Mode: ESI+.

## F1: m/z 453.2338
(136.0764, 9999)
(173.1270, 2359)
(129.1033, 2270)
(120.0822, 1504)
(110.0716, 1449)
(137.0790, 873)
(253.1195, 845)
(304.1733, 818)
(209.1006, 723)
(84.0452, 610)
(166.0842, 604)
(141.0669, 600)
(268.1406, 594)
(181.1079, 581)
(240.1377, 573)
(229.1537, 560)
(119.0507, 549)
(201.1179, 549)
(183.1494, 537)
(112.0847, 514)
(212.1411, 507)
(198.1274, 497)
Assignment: Best ion formula, uncertain: C21H33N4O7+. A better scan would help confirm this. Elutes at 3.0 min.
Peak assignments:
- 240.1377: C16H18NO+
- 229.1537: C11H21N2O3+
- 209.1006: C8H17O6+
- 198.1274: C14H16N+
- 183.1494: C10H19N2O+
- 181.1079: C8H13N4O+
- 136.0764: C8H10NO+
- 110.0716: C5H8N3+
Candidates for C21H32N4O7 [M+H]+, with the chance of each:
- CC(C)CC(NC(=O)C(N)CO)C(=O)NC(Cc1ccc(O)cc1)C(=O)NC(C)C(=O)O 13%
- not listed 87%

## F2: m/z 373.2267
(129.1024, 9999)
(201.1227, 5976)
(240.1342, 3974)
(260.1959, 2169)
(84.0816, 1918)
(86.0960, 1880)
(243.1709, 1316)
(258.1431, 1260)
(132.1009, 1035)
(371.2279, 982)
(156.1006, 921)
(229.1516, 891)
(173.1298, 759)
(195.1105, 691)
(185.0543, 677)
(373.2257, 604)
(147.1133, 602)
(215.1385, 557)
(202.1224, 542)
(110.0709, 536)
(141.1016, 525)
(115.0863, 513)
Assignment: Small ions: 129.1024 C6H13N2O+, 115.0863 C5H11N2O+, 110.0709 C5H8N3+, 86.0960 C5H12N+. Elutes at 3.0 min.

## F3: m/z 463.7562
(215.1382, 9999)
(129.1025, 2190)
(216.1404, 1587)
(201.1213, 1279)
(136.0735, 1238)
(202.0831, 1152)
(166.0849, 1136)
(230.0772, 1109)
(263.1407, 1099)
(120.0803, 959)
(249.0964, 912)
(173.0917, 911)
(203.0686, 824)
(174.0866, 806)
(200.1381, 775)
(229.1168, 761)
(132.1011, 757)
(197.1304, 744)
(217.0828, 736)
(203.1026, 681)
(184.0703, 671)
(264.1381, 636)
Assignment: Small ions: 174.0866 C6H12N3O3+, 173.0917 C7H13N2O3+, 129.1025 C6H13N2O+, 120.0803 C8H10N+. Elutes at 3.0 min.

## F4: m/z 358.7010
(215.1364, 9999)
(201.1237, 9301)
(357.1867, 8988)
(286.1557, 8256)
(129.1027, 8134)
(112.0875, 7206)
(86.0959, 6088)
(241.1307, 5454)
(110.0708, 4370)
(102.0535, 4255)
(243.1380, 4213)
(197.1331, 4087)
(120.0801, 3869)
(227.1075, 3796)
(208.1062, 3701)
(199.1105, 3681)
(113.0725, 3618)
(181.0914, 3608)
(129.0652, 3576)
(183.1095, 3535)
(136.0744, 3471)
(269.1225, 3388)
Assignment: Small ions: 129.0652 C5H9N2O2+, 120.0801 C8H10N+, 110.0708 C5H8N3+, 86.0959 C5H12N+. Elutes at 3.0 min.

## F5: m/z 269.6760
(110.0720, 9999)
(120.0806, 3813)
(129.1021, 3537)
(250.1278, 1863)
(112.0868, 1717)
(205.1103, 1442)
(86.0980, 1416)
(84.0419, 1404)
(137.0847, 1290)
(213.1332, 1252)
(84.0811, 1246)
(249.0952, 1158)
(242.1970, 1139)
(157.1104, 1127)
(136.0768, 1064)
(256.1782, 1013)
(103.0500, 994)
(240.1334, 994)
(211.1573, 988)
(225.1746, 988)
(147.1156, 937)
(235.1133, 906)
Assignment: Not annotated. Elutes at 3.0 min.

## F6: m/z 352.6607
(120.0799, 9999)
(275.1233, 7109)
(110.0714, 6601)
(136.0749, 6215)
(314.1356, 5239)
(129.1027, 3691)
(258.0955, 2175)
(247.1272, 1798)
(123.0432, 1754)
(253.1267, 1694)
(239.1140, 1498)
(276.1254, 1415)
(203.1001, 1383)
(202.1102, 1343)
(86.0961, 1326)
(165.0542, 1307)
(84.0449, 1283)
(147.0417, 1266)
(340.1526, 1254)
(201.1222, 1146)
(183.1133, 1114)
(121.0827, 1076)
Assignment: Small ions: 129.1027 C6H13N2O+, 120.0799 C8H10N+, 86.0961 C5H12N+, 84.0449 C4H6NO+. Elutes at 3.0 min.

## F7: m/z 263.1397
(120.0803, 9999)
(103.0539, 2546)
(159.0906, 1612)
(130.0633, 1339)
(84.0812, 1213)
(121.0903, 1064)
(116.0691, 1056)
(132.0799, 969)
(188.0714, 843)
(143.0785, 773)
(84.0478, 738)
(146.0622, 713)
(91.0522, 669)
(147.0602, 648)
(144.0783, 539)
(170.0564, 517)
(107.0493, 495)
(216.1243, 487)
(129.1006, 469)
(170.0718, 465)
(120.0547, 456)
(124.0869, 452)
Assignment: C14H19N2O3+; most likely C14H18N2O3 as [M+H]+. No structure assigned. Likely class: Carboxylic acids and derivatives. A better scan would help confirm this. Elutes at 3.0 min.
Peak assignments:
- 159.0906: C10H11N2+ loss of C4H8O3
- 132.0799: C9H10N+ loss of C5H9NO3
- 120.0803: C8H10N+ loss of C6H9NO3
- 107.0493: C7H7O+ loss of C7H12N2O2
- 103.0539: C8H7+ loss of C6H12N2O3
- 84.0812: C5H10N+ loss of C9H9NO3

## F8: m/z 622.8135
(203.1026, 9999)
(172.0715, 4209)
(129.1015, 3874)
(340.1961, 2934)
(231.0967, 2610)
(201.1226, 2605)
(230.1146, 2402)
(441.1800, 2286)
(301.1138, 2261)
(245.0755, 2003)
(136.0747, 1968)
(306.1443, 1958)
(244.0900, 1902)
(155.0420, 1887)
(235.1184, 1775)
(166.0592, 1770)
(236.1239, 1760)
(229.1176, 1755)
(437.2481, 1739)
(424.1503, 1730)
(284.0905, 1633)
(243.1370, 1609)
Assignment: Unassigned. Elutes at 3.1 min.

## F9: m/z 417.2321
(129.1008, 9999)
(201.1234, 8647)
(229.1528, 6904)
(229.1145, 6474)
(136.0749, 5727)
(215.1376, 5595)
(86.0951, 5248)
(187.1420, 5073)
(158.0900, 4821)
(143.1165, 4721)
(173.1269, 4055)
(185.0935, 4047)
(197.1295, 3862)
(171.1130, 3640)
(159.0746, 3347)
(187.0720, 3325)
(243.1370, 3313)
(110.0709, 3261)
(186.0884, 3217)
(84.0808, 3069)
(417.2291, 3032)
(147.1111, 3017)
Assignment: Small ions: 110.0709 C5H8N3+, 84.0808 C5H10N+. Elutes at 3.1 min.

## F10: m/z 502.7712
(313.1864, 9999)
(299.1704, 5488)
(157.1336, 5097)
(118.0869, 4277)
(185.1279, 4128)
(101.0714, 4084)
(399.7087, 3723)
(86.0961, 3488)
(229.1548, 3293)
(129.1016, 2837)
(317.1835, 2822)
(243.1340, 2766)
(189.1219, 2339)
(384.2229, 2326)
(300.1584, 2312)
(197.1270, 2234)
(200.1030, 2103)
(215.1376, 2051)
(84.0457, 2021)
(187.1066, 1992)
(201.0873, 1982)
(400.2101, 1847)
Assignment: Small ions: 157.1336 C8H17N2O+, 101.0714 C4H9N2O+, 86.0961 C5H12N+. Elutes at 3.1 min.

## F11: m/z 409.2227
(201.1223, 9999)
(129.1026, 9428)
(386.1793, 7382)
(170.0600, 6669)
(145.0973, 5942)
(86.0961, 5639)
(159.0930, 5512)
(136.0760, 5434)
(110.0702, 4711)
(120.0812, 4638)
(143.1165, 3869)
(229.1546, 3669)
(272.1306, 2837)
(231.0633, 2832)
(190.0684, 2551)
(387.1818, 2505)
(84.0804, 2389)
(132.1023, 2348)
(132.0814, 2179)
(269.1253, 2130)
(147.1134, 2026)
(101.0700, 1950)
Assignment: Small ions: 145.0973 C6H13N2O2+, 136.0760 C8H10NO+, 132.1023 C6H14NO2+, 129.1026 C6H13N2O+, 120.0812 C8H10N+, 86.0961 C5H12N+, 84.0804 C5H10N+. Elutes at 3.1 min.

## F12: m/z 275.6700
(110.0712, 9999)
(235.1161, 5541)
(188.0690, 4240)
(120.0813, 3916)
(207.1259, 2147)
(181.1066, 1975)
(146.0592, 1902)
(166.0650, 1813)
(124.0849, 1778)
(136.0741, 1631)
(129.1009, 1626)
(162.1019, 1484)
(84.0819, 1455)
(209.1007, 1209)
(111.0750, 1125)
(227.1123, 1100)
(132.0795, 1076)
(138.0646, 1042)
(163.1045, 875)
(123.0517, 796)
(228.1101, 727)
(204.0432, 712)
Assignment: No annotation. Elutes at 3.1 min.

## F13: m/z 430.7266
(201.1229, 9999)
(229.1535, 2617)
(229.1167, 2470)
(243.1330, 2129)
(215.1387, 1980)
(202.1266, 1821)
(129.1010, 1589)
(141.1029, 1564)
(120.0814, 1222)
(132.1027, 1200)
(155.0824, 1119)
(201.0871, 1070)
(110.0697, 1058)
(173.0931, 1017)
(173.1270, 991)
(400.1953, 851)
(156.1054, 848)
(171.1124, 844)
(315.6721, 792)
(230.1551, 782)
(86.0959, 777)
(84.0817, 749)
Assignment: Small ions: 171.1124 C8H15N2O2+, 86.0959 C5H12N+. Elutes at 3.1 min.

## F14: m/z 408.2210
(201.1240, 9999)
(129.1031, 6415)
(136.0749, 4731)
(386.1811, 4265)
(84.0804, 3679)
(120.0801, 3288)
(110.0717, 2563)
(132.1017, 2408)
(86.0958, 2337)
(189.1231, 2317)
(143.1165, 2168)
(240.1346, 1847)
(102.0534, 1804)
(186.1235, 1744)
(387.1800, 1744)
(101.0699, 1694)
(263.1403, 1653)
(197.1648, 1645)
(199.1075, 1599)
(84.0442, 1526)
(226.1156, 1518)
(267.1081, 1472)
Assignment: Small ions: 132.1017 C6H14NO2+, 120.0801 C8H10N+, 86.0958 C5H12N+, 84.0804 C5H10N+, 84.0442 C4H6NO+. Elutes at 3.1 min.

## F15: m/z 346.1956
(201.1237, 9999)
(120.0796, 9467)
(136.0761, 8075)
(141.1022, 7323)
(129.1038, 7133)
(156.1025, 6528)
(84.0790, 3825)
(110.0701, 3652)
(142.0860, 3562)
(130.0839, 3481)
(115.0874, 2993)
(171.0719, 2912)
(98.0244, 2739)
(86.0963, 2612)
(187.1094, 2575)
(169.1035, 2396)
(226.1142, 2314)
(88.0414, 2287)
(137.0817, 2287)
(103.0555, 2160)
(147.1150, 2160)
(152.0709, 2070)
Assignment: C15H28N3O6+; most likely C15H27N3O6 as [M+H]+. No structure assigned. A better scan would help confirm this. Elutes at 3.1 min.
Peak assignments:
- 201.1237: C9H17N2O3+ loss of C6H11NO3
- 187.1094: C11H13N3+•
- 156.1025: C8H14NO2+ loss of C7H14N2O4
- 152.0709: C8H10NO2+ loss of C7H18N2O4
- 142.0860: C7H12NO2+
- 141.1022: C7H13N2O+
- 136.0761: C8H10NO+
- 120.0796: C8H10N+
- 110.0701: C5H8N3+
- 98.0244: C4H4NO2+
- 86.0963: C5H12N+

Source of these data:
Organism or sample type: Homo sapiens
Mass spectrometer: maXis
Preparation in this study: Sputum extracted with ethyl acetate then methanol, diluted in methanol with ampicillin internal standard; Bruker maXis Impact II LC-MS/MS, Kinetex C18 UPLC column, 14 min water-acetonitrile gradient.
Sample: material: sputum; clinical group: cystic fibrosis; extract: ethyl acetate and methanol; method: Bruker maXis Impact II, C18 reversed-phase LC-MS/MS
Data set: Longitudinal CF Sputum Samples
